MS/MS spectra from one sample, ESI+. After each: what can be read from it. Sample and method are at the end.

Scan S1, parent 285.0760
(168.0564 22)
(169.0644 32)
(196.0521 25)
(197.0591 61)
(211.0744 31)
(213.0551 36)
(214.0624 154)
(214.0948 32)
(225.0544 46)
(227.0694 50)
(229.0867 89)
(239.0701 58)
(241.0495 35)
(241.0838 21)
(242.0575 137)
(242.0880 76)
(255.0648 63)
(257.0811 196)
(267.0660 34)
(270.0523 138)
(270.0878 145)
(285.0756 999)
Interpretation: Likely formula C16H12O5 ([M+H]+, ion C16H13O5+). Elutes at 462 s.
Assigned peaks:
168.0564 C12H8O+•
169.0644 C12H9O+
196.0521 C13H8O2+•
197.0591 C13H9O2+ loss of C3H4O3
211.0744 C14H11O2+ loss of C2H2O3
213.0551 C13H9O3+ loss of C3H4O2
214.0624 C13H10O3+•
225.0544 C14H9O3+ loss of C2H4O2
227.0694 C14H11O3+ loss of C2H2O2
229.0867 C14H13O3+ loss of C2O2
239.0701 C15H11O3+ loss of CH2O2
241.0495 C14H9O4+ loss of C2H4O
242.0575 C14H10O4+•
255.0648 C15H11O4+ loss of CH2O
257.0811 C15H13O4+ loss of CO
267.0660 C16H11O4+ loss of H2O
270.0523 C15H10O5+•
285.0756 C16H13O5+ (precursor)

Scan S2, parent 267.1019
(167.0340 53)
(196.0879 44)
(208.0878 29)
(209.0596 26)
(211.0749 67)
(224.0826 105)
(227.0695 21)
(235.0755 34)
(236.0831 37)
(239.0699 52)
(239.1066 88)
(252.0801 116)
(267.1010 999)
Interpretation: Ion formula C17H15O3+; adduct and structure open. Elutes at 185 s.
Assigned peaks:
196.0879 C14H12O+•
208.0878 C15H12O+•
209.0596 C14H9O2+ loss of C3H6O
211.0749 C14H11O2+ loss of C3H4O
224.0826 C15H12O2+•
227.0695 C14H11O3+ loss of C3H4
235.0755 C16H11O2+ loss of CH4O
236.0831 C16H12O2+•
239.0699 C15H11O3+ loss of C2H4
239.1066 C16H15O2+ loss of CO
267.1010 C17H15O3+ (precursor)

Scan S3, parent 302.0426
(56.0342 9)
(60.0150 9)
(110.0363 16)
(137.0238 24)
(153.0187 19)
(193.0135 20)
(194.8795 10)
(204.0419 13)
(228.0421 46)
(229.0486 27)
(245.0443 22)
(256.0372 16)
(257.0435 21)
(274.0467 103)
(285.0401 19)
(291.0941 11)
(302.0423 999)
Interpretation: Precursor loses CO to 274.0467, CH2O2 to 256.0372, C2H2O3 to 228.0421. Ranked ion formulas (unconfirmed): C11H13NO7P+ 0.72; C12H13ClNO6+ 0.13; C16H9NNaO4+ 0.08. The first would be C11H12NO7P as [M+H]+. Assuming C11H13NO7P+: fragments: 274.0467 C10H13NO6P+, 256.0372 C10H11NO5P+, 228.0421 C9H11NO4P+, 204.0419 C7H11NO4P+, 153.0187 C7H5O4+, 137.0238 C7H5O3+. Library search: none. Elutes at 199 s.

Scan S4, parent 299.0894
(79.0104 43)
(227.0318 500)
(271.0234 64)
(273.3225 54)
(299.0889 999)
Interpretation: Tentative composition C15H16NaO5+. Elutes at 123 s.
Assigned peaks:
227.0318 C11H8NaO4+ loss of C4H8O
299.0889 C15H16NaO5+ (precursor)

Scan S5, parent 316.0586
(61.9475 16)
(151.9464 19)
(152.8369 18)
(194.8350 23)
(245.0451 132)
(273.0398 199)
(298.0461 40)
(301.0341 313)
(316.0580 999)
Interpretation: Ranked ion formulas (unconfirmed): C12H15NO7P+ 0.78. The first would be C12H14NO7P as [M+H]+. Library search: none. Elutes at 70 s.

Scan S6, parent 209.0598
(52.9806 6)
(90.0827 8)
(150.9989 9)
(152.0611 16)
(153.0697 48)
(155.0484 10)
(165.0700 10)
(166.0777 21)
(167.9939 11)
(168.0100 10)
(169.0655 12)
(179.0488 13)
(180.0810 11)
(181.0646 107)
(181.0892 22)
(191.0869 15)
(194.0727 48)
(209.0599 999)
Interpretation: Likely formula C14H8O2 ([M+H]+, ion C14H9O2+). Elutes at 137 s.
Assigned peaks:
152.0611 C12H8+•
153.0697 C12H9+ loss of C2O2
155.0484 C11H7O+ loss of C3H2O
165.0700 C13H9+ loss of CO2
179.0488 C13H7O+ loss of CH2O
181.0646 C13H9O+ loss of CO
209.0599 C14H9O2+ (precursor)
Possible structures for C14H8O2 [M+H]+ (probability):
Phenanthrenequinone, O=C1C(=O)c2ccccc2-c2ccccc21 (0.34)
3,4-Phenanthrenedione, O=C1C=Cc2ccc3ccccc3c2C1=O (0.05)
other (0.61)

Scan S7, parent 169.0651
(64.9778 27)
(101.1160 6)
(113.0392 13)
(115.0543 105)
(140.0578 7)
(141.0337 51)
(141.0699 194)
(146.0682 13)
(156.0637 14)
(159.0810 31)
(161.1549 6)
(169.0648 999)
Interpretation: Tentative composition C12H9O+. Elutes at 430 s.
Assigned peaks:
113.0392 C9H5+ loss of C3H4O
115.0543 C9H7+ loss of C3H2O
141.0699 C11H9+ loss of CO
169.0648 C12H9O+ (precursor)

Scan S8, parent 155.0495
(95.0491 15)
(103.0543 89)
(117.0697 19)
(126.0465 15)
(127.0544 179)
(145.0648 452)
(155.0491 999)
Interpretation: Tentative composition C11H7O+. Elutes at 429 s.

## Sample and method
Mass spectrometer: Q Exactive
Preparation in this study: Pooled natural product library plates 8, 10, 18, 20 and 28 analysed by LC-MS/MS on a Q Exactive with varying in-source fragmentation energies and ddMS2 collision energies.
Run type: standard
Method: ddMS2 collision energy 75 eV with in-source fragmentation
Material: NIH natural products library pooled plates 8, 10, 18, 20, 28
Dataset: IIN - Benchmarking dataset - NIH Natural Products - Dilutions and in-source fragmentation experiments
Repository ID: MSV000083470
